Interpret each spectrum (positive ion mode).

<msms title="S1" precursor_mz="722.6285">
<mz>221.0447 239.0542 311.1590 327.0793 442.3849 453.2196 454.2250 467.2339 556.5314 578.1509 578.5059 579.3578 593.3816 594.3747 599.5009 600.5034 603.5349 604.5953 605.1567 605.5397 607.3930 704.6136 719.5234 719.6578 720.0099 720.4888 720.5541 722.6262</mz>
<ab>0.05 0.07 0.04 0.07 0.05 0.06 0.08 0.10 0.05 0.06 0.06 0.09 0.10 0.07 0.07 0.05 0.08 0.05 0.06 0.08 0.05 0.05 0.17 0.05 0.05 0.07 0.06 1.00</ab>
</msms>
Best ion formula, uncertain: C42H85NNaO6+. This ion alone may not settle the call. Eluted at 10.0 min.

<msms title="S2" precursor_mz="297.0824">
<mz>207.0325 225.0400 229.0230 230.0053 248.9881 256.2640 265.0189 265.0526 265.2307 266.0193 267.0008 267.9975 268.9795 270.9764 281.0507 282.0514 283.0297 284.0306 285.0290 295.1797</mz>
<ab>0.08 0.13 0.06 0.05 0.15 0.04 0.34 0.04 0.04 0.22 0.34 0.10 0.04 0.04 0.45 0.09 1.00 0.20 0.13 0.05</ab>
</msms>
Likely siloxane background ion. This scan alone may not settle the call. Estimated probability 0.93. Eluted at 10.0 min.

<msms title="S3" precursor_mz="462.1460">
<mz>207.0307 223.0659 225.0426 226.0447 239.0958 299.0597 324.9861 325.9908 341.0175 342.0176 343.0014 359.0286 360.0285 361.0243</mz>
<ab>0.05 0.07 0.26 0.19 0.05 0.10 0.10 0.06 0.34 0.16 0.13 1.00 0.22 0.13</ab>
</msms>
Likely siloxane background ion. Estimated probability 0.95. Eluted at 10.1 min.

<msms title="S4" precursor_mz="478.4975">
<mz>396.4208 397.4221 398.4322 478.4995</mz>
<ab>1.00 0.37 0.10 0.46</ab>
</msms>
Best ion formula, uncertain: C32H64NO+. This scan alone may not settle the call. Estimated probability 0.69. Eluted at 10.1 min.
Annotated peaks: 478.4995: precursor | 396.4208: C26H54NO+ (C6H10 lost)

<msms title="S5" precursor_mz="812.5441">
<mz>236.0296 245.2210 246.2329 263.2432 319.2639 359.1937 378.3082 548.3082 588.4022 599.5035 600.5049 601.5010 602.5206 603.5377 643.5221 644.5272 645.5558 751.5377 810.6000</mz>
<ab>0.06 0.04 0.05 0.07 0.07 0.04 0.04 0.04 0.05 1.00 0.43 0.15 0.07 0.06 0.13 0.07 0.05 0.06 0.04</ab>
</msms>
Best ion formula, uncertain: C44H79NO10P+. Estimated probability 0.57. Eluted at 10.1 min.
Annotated peaks: 644.5272: C40H70NO5+ (C4H9O5P lost) | 643.5221: C41H72O3P+ (C3H7NO7 lost) | 601.5010: C35H69O7+ | 599.5035: C39H67O4+ | 588.4022: C31H59NO7P+ | 319.2639: C21H35O2+

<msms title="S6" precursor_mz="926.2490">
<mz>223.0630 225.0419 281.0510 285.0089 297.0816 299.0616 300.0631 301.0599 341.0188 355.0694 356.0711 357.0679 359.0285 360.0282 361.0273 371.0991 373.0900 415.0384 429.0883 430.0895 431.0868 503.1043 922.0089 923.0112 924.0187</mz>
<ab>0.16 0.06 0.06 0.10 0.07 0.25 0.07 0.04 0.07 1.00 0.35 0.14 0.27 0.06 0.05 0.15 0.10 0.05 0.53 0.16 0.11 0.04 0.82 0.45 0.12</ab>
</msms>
Likely siloxane background ion. Estimated probability 0.95. Eluted at 10.2 min.

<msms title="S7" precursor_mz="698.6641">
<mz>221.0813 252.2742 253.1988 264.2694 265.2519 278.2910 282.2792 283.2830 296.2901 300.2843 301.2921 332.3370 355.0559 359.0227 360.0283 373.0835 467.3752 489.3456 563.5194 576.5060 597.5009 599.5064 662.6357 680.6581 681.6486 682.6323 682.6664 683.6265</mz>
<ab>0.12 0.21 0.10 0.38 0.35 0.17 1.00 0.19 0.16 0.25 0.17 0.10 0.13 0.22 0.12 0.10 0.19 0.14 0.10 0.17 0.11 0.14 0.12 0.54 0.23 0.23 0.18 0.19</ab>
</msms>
Likely the lipid Cer 43:0;O4 (C43H87NO5, [M+H]+). Eluted at 10.2 min.

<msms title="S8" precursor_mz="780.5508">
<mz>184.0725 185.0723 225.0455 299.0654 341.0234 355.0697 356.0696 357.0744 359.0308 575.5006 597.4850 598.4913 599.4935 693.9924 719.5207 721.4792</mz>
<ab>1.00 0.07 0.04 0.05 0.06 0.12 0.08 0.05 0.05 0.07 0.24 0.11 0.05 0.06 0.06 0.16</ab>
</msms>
Likely the lipid PC 36:5 (C44H78NO8P, [M+H]+). Estimated probability 0.74. Eluted at 10.2 min.
Annotated peaks: 721.4792: C41H70O8P+ (C3H9N lost) | 575.5006: C37H67O4+ | 184.0725: C5H15NO4P+

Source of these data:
Acquired on: maXis
Run type: blank
Method: C18 reversed phase, ESI, maXis Q-TOF
Project: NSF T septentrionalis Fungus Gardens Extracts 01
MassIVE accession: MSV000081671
